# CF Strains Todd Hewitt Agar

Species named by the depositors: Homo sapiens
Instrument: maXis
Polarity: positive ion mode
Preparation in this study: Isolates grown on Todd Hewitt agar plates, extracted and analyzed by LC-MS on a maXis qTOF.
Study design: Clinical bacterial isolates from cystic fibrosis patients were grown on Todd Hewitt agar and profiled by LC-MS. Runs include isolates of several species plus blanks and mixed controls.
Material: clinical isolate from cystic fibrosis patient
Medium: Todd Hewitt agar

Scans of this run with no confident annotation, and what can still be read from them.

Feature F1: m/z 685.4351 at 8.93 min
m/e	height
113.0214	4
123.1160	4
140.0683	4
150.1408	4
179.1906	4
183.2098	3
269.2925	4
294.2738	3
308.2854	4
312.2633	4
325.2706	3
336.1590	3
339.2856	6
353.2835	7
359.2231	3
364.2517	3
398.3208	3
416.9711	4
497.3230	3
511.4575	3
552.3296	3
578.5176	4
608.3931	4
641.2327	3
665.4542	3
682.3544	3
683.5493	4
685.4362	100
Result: Ion formula C42H63NaO4P+; adduct and structure open. Another ion of the same compound would help confirm this.

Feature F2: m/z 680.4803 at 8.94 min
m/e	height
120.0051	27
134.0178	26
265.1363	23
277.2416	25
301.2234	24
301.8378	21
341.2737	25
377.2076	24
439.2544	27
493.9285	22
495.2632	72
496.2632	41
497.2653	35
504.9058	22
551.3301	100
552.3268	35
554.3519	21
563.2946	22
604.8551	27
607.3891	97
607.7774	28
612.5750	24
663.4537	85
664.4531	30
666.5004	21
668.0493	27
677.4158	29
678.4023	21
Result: Best ion formula, uncertain: C42H67NO4P+.

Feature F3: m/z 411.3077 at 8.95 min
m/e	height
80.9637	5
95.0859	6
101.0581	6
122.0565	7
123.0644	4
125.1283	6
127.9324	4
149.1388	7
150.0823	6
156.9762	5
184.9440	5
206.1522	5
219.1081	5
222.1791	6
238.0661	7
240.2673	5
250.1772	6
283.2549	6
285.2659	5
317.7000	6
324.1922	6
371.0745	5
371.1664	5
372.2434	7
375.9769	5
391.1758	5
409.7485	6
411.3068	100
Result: Best ion formula, uncertain: C22H44NaO5+. Another ion of the same compound would help confirm this.

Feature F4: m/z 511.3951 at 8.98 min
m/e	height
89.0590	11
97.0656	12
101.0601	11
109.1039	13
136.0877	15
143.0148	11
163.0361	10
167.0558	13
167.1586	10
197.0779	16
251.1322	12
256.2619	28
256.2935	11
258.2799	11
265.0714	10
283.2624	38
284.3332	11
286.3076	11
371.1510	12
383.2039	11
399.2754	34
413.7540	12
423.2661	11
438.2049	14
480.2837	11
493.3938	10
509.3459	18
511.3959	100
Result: Small ions: 101.0601 C5H9O2+, 97.0656 C6H9O+, 89.0590 C4H9O2+. Often a marker: 89.0590 (polyethylene glycol unit); isomers are possible.

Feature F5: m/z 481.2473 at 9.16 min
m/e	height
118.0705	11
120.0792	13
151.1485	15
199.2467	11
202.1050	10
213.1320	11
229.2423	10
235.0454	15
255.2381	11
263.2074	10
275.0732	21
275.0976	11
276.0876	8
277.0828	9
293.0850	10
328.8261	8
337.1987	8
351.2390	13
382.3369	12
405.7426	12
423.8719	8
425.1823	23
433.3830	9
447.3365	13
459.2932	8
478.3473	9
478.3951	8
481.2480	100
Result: Mass differences fit C4H8 to 425.1823. Small ions: 151.1485 C11H19+.

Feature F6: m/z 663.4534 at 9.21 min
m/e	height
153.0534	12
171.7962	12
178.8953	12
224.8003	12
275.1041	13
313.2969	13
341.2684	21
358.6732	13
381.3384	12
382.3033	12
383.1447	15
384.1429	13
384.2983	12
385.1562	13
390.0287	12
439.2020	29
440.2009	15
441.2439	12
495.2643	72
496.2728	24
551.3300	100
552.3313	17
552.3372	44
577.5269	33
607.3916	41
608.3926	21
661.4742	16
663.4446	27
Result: [M+H]+ of C42H63O4P; a weak lead is Tris(2,4-di-tert-butylphenyl)phosphate, CC(C)(C)c1ccc(OP(=O)(Oc2ccc(C(C)(C)C)cc2C(C)(C)C)Oc2ccc(C(C)(C)C)cc2C(C)(C)C)c(C(C)(C)C)c1 or something close to it. (p = 0.58).
Peak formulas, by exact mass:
  385.1562: C22H26O4P+
  439.2020: C26H32O4P+
  495.2643: C30H40O4P+
  551.3300: C34H48O4P+
  607.3916: C38H56O4P+
  663.4446: precursor
Structure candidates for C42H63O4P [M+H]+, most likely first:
  Tris(2,4-di-tert-butylphenyl)phosphate, CC(C)(C)c1ccc(OP(=O)(Oc2ccc(C(C)(C)C)cc2C(C)(C)C)Oc2ccc(C(C)(C)C)cc2C(C)(C)C)c(C(C)(C)C)c1 45%
  tris(2,6-ditert-butylphenyl) phosphate, CC(C)(C)c1cccc(C(C)(C)C)c1OP(=O)(Oc1c(C(C)(C)C)cccc1C(C)(C)C)Oc1c(C(C)(C)C)cccc1C(C)(C)C 7%
  tris(2,5-ditert-butylphenyl) phosphate, CC(C)(C)c1ccc(C(C)(C)C)c(OP(=O)(Oc2cc(C(C)(C)C)ccc2C(C)(C)C)Oc2cc(C(C)(C)C)ccc2C(C)(C)C)c1 5%
  not listed 43%

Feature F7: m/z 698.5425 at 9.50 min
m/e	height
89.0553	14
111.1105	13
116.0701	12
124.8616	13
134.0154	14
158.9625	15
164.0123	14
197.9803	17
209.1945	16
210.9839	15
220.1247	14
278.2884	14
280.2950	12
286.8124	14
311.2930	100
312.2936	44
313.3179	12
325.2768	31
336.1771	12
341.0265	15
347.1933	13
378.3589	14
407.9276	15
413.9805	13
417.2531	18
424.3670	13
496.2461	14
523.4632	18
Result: Best ion formula, uncertain: C36H76NO11+. This scan alone may not settle the call.

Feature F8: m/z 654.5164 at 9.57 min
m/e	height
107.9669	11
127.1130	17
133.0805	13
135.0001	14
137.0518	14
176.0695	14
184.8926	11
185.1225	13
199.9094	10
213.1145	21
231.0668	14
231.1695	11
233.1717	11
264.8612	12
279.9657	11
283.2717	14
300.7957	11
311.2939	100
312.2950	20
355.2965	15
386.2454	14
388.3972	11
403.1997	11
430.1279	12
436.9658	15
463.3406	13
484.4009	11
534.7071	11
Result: Best ion formula, uncertain: C34H72NO10+. This scan alone may not settle the call. Some main peaks are unassigned, so the spectrum may be mixed.

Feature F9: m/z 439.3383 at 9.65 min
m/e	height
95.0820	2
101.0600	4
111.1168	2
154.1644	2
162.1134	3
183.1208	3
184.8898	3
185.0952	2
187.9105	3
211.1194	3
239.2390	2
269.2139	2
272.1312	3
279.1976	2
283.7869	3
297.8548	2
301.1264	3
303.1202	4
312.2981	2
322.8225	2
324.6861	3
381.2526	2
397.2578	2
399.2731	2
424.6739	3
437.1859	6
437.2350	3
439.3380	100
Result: Best ion formula, uncertain: C24H48NaO5+. Another ion of the same compound would help confirm this.

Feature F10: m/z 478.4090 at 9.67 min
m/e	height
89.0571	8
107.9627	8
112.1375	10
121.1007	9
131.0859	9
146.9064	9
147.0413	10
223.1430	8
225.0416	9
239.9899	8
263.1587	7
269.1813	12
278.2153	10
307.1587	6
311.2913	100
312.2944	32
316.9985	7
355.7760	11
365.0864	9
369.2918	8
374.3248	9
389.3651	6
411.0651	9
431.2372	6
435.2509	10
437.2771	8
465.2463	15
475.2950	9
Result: Ion C26H56NO6+, likely [M+NH4]+ of C26H52O6; structure open. Some main peaks are unassigned, so the spectrum may be mixed.

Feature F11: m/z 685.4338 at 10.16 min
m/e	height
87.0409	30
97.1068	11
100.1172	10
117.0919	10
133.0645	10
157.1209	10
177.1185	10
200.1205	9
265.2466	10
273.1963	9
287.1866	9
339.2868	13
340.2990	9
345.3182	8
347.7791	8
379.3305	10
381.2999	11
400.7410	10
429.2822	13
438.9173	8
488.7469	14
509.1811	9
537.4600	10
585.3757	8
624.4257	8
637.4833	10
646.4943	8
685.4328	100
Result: Ion formula C42H63NaO4P+; adduct and structure open. Another ion of the same compound would help confirm this.

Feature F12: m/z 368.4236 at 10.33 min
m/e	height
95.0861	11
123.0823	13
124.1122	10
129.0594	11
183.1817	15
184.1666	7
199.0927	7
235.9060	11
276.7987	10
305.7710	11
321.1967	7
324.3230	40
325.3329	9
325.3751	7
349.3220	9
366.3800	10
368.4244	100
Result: Best ion formula, uncertain: C25H54N+. This scan alone may not settle the call.

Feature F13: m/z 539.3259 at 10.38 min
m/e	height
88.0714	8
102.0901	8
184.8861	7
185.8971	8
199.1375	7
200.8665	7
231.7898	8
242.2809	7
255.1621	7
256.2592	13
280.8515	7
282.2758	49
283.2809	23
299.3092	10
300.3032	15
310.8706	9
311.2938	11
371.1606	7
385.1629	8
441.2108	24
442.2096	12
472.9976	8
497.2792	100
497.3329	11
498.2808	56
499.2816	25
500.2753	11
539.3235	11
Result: Ion formula C31H49NaO4P+; adduct and structure open. Another ion of the same compound would help confirm this. Some main peaks are unassigned, so the spectrum may be mixed.

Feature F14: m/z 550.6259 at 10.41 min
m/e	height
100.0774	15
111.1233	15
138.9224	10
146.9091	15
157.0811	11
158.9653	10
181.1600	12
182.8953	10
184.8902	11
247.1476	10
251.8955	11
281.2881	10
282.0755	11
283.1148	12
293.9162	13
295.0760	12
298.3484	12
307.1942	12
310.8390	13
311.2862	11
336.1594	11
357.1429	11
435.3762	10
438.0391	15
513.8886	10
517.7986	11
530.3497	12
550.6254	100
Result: Best ion formula, uncertain: C38H80N+. This scan alone may not settle the call. Some main peaks are unassigned, so the spectrum may be mixed.

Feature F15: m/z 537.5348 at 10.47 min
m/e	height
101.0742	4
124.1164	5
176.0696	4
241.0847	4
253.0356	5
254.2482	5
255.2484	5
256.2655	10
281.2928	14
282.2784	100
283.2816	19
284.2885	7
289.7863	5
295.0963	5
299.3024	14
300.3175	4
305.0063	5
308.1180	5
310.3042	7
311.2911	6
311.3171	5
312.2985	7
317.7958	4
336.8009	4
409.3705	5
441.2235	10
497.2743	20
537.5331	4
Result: Best ion formula, uncertain: C34H69N2O2+. (p = 0.55).
Peak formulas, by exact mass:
  254.2482: C16H32NO+
  281.2928: C18H37N2+
  282.2784: C18H36NO+
  299.3024: C18H39N2O+
  311.2911: C20H39O2+
  537.5331: precursor
Structure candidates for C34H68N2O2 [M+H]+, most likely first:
  N-[2-(hexadecanoylamino)ethyl]hexadecanamide, CCCCCCCCCCCCCCCC(=O)NCCNC(=O)CCCCCCCCCCCCCCC 22%
  2-hexyl-N-[2-(2-hexyldecanoylamino)ethyl]decanamide, CCCCCCCCC(CCCCCC)C(=O)NCCNC(=O)C(CCCCCC)CCCCCCCC 3%
  not listed 75%

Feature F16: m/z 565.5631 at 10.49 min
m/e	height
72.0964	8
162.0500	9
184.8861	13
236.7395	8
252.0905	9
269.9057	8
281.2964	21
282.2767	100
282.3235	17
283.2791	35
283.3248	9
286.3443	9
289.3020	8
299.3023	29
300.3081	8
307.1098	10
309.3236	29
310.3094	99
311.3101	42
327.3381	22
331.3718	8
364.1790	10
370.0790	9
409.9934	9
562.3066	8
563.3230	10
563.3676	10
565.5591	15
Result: [M+H]+ of C36H72N2O2; a weak lead is N-[2-(hexadecanoylamino)ethyl]octadecanamide, CCCCCCCCCCCCCCCCCC(=O)NCCNC(=O)CCCCCCCCCCCCCCC or something close to it. This scan alone may not settle the call. (p = 0.68).
Peak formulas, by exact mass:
  281.2964: C18H37N2+
  282.2767: C18H36NO+
  299.3023: C18H39N2O+
  309.3236: C20H41N2+
  310.3094: C20H40NO+
  327.3381: C20H43N2O+
  565.5591: precursor
Structure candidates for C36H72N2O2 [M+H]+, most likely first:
  N-[2-(hexadecanoylamino)ethyl]octadecanamide, CCCCCCCCCCCCCCCCCC(=O)NCCNC(=O)CCCCCCCCCCCCCCC 68%
  not listed 32%

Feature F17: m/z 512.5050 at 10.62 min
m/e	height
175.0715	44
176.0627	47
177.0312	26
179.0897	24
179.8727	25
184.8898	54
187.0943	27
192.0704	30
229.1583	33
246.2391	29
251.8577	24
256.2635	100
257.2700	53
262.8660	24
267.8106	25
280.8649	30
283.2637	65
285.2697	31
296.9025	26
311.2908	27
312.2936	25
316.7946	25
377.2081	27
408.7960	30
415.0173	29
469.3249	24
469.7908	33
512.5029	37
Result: Best ion formula, uncertain: C32H66NO3+. Some main peaks are unassigned, so the spectrum may be mixed.

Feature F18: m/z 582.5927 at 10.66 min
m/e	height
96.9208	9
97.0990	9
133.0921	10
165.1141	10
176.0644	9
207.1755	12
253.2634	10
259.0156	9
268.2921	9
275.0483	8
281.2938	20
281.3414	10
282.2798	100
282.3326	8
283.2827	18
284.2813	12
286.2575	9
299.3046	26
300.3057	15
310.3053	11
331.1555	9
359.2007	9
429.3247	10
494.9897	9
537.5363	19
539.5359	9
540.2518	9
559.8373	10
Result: Best ion formula, uncertain: C36H76N3O2+. Another ion of the same compound would help confirm this. (p = 0.89).
Peak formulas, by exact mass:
  253.2634: C16H33N2+
  281.2938: C18H37N2+
  282.2798: C18H36NO+
  299.3046: C18H39N2O+
  537.5363: C34H69N2O2+

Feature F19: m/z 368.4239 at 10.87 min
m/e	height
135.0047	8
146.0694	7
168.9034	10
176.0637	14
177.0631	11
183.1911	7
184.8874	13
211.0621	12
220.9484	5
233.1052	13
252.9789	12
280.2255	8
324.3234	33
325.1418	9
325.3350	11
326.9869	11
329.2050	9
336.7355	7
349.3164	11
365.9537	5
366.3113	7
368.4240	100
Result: Best ion formula, uncertain: C25H54N+. This scan alone may not settle the call. Some main peaks are unassigned, so the spectrum may be mixed.
